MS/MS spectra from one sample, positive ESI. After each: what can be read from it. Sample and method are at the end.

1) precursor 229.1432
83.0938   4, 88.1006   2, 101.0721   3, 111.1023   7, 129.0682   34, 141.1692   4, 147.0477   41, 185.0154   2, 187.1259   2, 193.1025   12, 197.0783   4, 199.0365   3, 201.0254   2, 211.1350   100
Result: Best ion formula, uncertain: C12H21O4+. A better scan would help confirm this. Observed at 516 s.

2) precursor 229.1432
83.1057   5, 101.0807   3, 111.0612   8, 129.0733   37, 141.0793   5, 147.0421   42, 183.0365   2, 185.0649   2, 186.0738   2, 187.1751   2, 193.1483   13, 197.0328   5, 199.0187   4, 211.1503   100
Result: Composition C12H21O4+; not identified further. A better scan would help confirm this. Much of the strong signal is not assigned to this ion. Observed at 515 s.

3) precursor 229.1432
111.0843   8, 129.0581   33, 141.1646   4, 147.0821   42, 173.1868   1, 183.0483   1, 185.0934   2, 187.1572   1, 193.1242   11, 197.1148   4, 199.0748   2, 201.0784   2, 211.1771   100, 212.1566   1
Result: Best ion formula, uncertain: C12H21O4+. A better scan would help confirm this. Much of the strong signal is not assigned to this ion. Observed at 523 s.

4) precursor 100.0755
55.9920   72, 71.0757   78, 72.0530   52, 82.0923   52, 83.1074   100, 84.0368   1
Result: Best ion formula, uncertain: C5H10NO+. Much of the strong signal is not assigned to this ion. Observed at 521 s.

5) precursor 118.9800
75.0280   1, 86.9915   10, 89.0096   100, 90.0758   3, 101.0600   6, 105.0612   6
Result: Likely inorganic or metal-containing ion. A better scan would help confirm this. Observed at 521 s.

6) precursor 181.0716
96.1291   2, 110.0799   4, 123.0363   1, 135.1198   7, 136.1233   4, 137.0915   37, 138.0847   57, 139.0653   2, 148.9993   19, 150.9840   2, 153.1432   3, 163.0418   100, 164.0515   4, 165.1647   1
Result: Best ion formula, uncertain: C7H9N4O2+. A better scan would help confirm this. Much of the strong signal is not assigned to this ion. Observed at 522 s.

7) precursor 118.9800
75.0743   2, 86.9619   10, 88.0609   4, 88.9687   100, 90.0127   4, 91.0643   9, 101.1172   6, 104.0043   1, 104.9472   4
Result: Likely inorganic or metal-containing ion. A better scan would help confirm this. Observed at 518 s.

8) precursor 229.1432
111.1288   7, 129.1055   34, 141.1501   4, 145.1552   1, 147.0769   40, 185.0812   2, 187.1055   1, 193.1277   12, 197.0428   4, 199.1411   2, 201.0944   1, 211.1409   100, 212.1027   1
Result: Best ion formula, uncertain: C12H21O4+. A better scan would help confirm this. Much of the strong signal is not assigned to this ion. Observed at 519 s.

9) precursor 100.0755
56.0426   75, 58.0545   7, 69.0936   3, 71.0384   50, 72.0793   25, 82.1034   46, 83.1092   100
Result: Best ion formula, uncertain: C5H10NO+. Much of the strong signal is not assigned to this ion. Observed at 519 s.

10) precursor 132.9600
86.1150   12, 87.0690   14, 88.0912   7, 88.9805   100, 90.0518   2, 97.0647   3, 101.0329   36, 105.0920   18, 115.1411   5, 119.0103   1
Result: Likely inorganic or metal-containing ion. A better scan would help confirm this. Observed at 517 s.

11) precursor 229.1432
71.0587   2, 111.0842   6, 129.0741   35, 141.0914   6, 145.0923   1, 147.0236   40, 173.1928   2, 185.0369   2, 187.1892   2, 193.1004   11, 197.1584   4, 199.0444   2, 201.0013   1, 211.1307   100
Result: Best ion formula, uncertain: C12H21O4+. A better scan would help confirm this. Observed at 522 s.

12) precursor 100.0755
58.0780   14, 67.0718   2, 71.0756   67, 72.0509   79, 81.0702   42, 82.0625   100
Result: Best ion formula, uncertain: C5H10NO+. Much of the strong signal is not assigned to this ion. Observed at 518 s.

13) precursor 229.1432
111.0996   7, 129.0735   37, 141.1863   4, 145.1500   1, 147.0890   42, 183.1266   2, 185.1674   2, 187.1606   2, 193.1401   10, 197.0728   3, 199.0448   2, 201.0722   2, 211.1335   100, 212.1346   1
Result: Mass differences fit H2O to 211.1335. Best ion formula, uncertain: C12H21O4+. A better scan would help confirm this. Observed at 520 s.

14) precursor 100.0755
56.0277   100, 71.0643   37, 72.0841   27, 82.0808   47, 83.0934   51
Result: Best ion formula, uncertain: C5H10NO+. Much of the strong signal is not assigned to this ion. Observed at 517 s.

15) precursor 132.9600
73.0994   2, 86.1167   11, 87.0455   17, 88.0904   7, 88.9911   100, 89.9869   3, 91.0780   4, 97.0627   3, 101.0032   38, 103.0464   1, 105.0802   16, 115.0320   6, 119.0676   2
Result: Likely inorganic or metal-containing ion. A better scan would help confirm this. Observed at 518 s.

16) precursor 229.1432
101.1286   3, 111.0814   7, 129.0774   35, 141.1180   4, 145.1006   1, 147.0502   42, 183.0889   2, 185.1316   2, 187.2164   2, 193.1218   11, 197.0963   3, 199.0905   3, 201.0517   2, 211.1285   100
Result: Mass differences fit 2 H2O to 193.1218. Best ion formula, uncertain: C12H21O4+. A better scan would help confirm this. Much of the strong signal is not assigned to this ion. Observed at 518 s.

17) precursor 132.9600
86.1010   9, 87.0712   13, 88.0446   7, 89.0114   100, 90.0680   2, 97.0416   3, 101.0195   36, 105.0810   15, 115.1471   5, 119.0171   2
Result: Likely inorganic or metal-containing ion. A better scan would help confirm this. Observed at 521 s.

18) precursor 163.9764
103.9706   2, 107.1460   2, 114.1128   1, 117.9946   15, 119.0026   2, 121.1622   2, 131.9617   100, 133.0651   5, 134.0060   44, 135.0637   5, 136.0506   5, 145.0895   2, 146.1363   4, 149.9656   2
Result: Likely inorganic or metal-containing ion. A better scan would help confirm this. Observed at 517 s.

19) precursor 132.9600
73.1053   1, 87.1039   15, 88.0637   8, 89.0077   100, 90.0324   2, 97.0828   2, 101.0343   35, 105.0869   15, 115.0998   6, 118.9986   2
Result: Likely inorganic or metal-containing ion. A better scan would help confirm this. Observed at 522 s.

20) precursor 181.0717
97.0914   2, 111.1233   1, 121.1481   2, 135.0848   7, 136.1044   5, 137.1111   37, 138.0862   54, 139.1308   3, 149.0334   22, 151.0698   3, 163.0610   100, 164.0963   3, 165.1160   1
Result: Mass differences fit H2O to 163.0610. Best ion formula, uncertain: C7H9N4O2+. Observed at 521 s.

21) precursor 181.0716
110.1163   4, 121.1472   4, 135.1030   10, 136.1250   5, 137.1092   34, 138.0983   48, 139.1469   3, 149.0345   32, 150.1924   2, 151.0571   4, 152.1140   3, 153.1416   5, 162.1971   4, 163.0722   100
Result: Composition C7H9N4O2+; not identified further. A better scan would help confirm this. Much of the strong signal is not assigned to this ion. Observed at 519 s.

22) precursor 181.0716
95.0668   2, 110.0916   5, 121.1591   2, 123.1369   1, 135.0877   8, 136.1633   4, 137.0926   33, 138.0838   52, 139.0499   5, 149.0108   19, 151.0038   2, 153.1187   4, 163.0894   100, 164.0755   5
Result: Best ion formula, uncertain: C7H9N4O2+. A better scan would help confirm this. Much of the strong signal is not assigned to this ion. Observed at 523 s.

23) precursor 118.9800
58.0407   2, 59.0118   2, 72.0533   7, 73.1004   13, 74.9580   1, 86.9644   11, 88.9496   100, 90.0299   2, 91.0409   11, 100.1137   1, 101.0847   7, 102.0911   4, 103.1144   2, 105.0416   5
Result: Likely inorganic or metal-containing ion. A better scan would help confirm this. Observed at 515 s.

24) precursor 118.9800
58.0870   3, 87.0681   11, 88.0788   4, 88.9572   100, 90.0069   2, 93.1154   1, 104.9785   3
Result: Likely inorganic or metal-containing ion. A better scan would help confirm this. Observed at 519 s.

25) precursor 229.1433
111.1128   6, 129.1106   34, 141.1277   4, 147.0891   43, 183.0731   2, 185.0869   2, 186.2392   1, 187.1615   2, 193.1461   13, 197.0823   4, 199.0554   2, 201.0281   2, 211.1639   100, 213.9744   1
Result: Best ion formula, uncertain: C12H21O4+. A better scan would help confirm this. Much of the strong signal is not assigned to this ion. Observed at 521 s.

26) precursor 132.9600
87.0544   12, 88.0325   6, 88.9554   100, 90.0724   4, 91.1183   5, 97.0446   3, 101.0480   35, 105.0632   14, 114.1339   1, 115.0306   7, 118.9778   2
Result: Likely inorganic or metal-containing ion. A better scan would help confirm this. Observed at 520 s.

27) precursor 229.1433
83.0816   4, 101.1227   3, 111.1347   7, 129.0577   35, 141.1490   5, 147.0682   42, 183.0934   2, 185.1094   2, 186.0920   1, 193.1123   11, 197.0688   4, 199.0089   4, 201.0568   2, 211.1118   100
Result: Best ion formula, uncertain: C12H21O4+. A better scan would help confirm this. Much of the strong signal is not assigned to this ion. Observed at 517 s.

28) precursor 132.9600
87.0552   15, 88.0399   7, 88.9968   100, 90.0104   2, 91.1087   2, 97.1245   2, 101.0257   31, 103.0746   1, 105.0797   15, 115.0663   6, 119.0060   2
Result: Likely inorganic or metal-containing ion. A better scan would help confirm this. Observed at 516 s.

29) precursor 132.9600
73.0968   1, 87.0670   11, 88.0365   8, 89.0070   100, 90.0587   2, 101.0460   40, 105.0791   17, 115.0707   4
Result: Likely inorganic or metal-containing ion. A better scan would help confirm this. Observed at 523 s.

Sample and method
Organism or sample type: Homo sapiens
MS platform: LTQ Orbitrap Velos (Thermo Scientific)
Material: maternal plasma
Data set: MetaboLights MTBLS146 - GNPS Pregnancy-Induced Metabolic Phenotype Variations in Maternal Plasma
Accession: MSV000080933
